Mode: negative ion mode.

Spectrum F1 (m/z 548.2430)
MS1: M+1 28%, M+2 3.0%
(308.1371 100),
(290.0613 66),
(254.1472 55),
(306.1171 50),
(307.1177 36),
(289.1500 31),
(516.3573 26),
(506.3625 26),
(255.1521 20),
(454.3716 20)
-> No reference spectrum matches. Tentative formulas, best first: C27H38N3O7S-, score 0.15. tR 4206 s. Energy setting: 35.

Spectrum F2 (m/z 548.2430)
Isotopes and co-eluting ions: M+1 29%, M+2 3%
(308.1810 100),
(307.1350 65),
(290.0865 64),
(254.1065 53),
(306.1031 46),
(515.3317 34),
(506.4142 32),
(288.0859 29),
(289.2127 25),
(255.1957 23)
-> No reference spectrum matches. Tentative formulas, best first: C27H38N3O7S-, score 0.32. tR 4208 s. Energy setting: 35.

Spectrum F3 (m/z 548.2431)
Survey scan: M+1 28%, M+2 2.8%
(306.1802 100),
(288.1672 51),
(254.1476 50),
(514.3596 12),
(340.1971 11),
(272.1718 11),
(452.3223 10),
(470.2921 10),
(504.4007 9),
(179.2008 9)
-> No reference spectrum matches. No formula scored well. tR 4218 s. Energy setting: 35.

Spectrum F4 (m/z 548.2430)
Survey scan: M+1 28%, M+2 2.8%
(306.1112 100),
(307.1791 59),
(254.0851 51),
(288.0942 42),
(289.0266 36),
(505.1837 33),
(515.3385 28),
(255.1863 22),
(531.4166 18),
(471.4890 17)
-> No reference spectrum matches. Tentative formulas, best first: C27H38N3O7S-, score 0.36. tR 4223 s. Energy setting: 35.

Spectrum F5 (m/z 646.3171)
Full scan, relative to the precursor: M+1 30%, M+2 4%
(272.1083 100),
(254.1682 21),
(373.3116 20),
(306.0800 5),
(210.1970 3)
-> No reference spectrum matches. Tentative formulas, best first: C33H48N3O8S-, score 0.26. tR 4226 s. Energy setting: 35.

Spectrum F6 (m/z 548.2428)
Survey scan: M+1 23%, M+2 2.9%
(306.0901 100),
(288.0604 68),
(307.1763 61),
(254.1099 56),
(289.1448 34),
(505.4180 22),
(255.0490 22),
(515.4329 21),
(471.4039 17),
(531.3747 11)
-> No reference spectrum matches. Tentative formulas, best first: C27H38N3O7S-, score 0.12. tR 4228 s. Energy setting: 35.

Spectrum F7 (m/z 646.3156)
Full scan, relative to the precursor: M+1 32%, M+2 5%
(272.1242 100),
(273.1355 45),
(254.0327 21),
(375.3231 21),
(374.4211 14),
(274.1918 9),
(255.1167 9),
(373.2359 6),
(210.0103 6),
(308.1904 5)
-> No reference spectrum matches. Tentative formulas, best first: C33H48N3O8S-, score 0.11. tR 4240 s. Energy setting: 35.

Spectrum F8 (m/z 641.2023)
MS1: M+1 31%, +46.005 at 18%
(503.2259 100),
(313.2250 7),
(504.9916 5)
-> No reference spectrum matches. Tentative formulas, best first: C28H39N2O11P2-, score 0.10. tR 4242 s. Energy setting: 35.

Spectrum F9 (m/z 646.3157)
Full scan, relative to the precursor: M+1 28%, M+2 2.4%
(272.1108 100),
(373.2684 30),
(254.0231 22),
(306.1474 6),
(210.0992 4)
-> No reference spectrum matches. No formula scored well. tR 4250 s. Energy setting: 35.

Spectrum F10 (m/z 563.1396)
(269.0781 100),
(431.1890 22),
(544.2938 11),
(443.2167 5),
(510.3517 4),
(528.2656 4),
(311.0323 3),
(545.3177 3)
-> Ion formula probably C26H27O14-. Some main peaks are unassigned, so the spectrum may be mixed. The spectrum may be mixed. tR 4254 s. Energy setting: 35.

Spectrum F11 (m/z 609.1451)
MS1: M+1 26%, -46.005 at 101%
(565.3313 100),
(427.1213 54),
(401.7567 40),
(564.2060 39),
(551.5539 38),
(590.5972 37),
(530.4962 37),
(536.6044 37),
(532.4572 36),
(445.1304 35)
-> Ion formula C27H29O16-; adduct and structure open. Some main peaks are unassigned, so the spectrum may be mixed. tR 4257 s. Energy setting: 35.

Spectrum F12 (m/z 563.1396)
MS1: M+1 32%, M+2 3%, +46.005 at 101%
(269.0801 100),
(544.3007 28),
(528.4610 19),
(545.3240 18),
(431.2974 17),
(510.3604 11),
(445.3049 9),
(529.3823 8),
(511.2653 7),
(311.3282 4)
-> Ion formula probably C26H27O14-. A better scan would help confirm this. tR 4259 s. Energy setting: 35.

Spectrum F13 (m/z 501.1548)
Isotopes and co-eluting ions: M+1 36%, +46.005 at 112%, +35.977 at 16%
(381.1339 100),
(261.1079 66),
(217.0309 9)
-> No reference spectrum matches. Tentative formulas, best first: C21H29N2O10S-, score 0.51. Top candidate: [M-H]- of C21H30N2O10S. Assuming C21H29N2O10S-: peaks explained: 381.1339 C14H25N2O8S-, 261.1079 C14H17N2OS-, 217.0309 C3H9N2O9-. tR 4274 s. Energy setting: 35.

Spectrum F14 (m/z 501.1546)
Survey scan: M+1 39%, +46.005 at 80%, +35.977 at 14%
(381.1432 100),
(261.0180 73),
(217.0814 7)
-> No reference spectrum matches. Tentative formulas, best first: C21H29N2O10S-, score 0.37. tR 4276 s. Energy setting: 35.

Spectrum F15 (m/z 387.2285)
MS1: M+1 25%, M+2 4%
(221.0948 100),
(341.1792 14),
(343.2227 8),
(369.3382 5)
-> Ion formula probably C22H31N2O4-. tR 4277 s. Energy setting: 35.

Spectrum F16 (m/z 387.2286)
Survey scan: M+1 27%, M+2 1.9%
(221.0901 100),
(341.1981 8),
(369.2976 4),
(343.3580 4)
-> Ion formula probably C22H31N2O4-. Some main peaks are unassigned, so the spectrum may be mixed. tR 4279 s. Energy setting: 35.

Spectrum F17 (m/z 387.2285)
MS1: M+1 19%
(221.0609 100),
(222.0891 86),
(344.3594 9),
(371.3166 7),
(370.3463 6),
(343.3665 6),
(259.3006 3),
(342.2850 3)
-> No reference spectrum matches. Tentative formulas, best first: C22H31N2O4-, score 0.21. tR 4286 s. Energy setting: 35.

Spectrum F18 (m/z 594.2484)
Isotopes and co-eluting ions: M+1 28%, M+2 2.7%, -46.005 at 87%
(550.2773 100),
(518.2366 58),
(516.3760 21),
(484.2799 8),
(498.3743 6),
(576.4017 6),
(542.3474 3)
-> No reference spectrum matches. Tentative formulas, best first: C34H38F2NO4S-, score 0.23. tR 4297 s. Energy setting: 35.

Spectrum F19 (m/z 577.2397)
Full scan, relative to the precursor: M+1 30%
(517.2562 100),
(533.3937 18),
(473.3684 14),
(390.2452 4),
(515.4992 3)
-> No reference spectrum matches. Tentative formulas, best first: C28H37N2O11-, score 0.30. tR 4310 s. Energy setting: 35.

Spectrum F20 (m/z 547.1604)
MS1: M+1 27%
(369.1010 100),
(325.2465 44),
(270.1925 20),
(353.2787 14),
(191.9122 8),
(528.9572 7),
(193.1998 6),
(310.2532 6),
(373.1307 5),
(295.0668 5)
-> Ion formula probably C30H27O10-. tR 4324 s. Energy setting: 35.

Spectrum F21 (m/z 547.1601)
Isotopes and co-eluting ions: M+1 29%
(369.0971 100) = C20H17O7- (C10H10O3 lost),
(325.2415 34),
(270.1641 21),
(353.2397 15),
(341.1776 9),
(191.9999 8),
(294.0542 7),
(179.1488 6),
(161.8479 5),
(371.1557 5)
-> Ion formula probably C30H27O10-. Confidence 0.54. tR 4327 s. Energy setting: 35.
Possible structures for C30H28O10 [M-H]- (probability): COc1cc(C2Oc3cc(-c4oc5c(CC=C(C)C)c(O)cc(O)c5c(=O)c4O)ccc3OC2CO)ccc1O: 0.18; COc1cc(C2Oc3cc(-c4oc5cc(O)c(CC=C(C)C)c(O)c5c(=O)c4O)ccc3OC2CO)ccc1O: 0.08; COc1cc(C2Oc3cc(-c4oc5cc(OCC=C(C)C)cc(O)c5c(=O)c4O)ccc3OC2CO)ccc1O: 0.05; something else: 0.69

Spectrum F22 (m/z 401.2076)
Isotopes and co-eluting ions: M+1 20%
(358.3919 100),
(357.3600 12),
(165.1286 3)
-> Ion formula C22H29N2O5-; adduct and structure open. A better scan would help confirm this. Some main peaks are unassigned, so the spectrum may be mixed. tR 4331 s. Energy setting: 35.

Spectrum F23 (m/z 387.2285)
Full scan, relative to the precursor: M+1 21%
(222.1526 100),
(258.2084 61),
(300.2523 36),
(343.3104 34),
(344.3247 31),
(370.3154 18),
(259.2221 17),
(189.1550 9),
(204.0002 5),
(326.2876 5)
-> Ion formula probably C22H31N2O4-. Some main peaks are unassigned, so the spectrum may be mixed. tR 4332 s. Energy setting: 35.

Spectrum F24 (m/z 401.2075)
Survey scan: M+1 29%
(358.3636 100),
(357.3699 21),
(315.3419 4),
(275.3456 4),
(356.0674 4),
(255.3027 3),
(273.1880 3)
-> Ion formula C22H29N2O5-; adduct and structure open. A better scan would help confirm this. Some main peaks are unassigned, so the spectrum may be mixed. tR 4333 s. Energy setting: 35.

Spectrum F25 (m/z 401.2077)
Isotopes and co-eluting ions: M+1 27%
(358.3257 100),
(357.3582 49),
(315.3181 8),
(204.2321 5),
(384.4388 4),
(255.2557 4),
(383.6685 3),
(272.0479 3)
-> Ion formula C22H29N2O5-; adduct and structure open. A better scan would help confirm this. Some main peaks are unassigned, so the spectrum may be mixed. tR 4335 s. Energy setting: 35.

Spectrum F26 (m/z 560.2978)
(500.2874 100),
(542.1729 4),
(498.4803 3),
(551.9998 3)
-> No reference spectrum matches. Tentative formulas, best first: C27H47NO9P-, score 0.31. The spectrum may be mixed. tR 4366 s. Energy setting: 35.

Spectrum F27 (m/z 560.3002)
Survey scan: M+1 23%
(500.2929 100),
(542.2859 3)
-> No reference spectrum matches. Tentative formulas, best first: C27H47NO9P-, score 0.57; C34H42NO6-, score 0.41. Top candidate: [M-H]- of C27H48NO9P. tR 4369 s. Energy setting: 35.

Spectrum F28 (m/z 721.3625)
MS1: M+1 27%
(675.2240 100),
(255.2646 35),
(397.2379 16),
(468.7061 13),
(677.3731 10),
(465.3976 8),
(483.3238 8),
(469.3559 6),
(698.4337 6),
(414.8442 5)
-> Ion formula probably C34H57O16-. A better scan would help confirm this. Some main peaks are unassigned, so the spectrum may be mixed. tR 4369 s. Energy setting: 35.

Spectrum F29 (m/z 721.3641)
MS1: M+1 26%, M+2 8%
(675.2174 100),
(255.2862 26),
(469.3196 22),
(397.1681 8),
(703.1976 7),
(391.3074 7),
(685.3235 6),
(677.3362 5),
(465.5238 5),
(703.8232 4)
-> Ion formula probably C34H57O16-. A better scan would help confirm this. Some main peaks are unassigned, so the spectrum may be mixed. tR 4371 s. Energy setting: 35.

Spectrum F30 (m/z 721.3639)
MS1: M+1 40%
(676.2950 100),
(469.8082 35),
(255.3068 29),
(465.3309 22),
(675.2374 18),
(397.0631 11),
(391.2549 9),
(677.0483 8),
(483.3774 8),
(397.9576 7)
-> Ion formula probably C34H57O16-. A better scan would help confirm this. tR 4374 s. Energy setting: 35.

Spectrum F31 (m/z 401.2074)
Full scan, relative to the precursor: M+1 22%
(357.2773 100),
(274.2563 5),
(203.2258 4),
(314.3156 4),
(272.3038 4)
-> Ion formula C22H29N2O5-; adduct and structure open. A better scan would help confirm this. Some main peaks are unassigned, so the spectrum may be mixed. tR 4385 s. Energy setting: 35.

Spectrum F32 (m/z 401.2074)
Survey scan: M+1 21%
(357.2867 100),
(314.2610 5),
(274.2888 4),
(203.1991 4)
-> Ion formula C22H29N2O5-; adduct and structure open. A better scan would help confirm this. Some main peaks are unassigned, so the spectrum may be mixed. tR 4387 s. Energy setting: 35.

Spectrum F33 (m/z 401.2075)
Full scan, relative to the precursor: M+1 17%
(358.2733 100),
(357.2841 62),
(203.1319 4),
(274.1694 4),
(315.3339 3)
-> Ion formula C22H29N2O5-; adduct and structure open. A better scan would help confirm this. Some main peaks are unassigned, so the spectrum may be mixed. tR 4389 s. Energy setting: 35.

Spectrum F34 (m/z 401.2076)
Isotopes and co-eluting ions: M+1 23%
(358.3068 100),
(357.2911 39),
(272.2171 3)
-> Ion formula C22H29N2O5-; adduct and structure open. A better scan would help confirm this. Some main peaks are unassigned, so the spectrum may be mixed. tR 4390 s. Energy setting: 35.

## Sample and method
Listed for the study as a whole: Petroselinum crispum, blank sample
Instrument: LTQ-FT (Thermo Fisher Scientific)
This injection: organism: Petroselinum crispum; cultivar: Paramount; treatment: cultivation shelf grown; tissue: root
Data set: LC-MS analysis of parsley
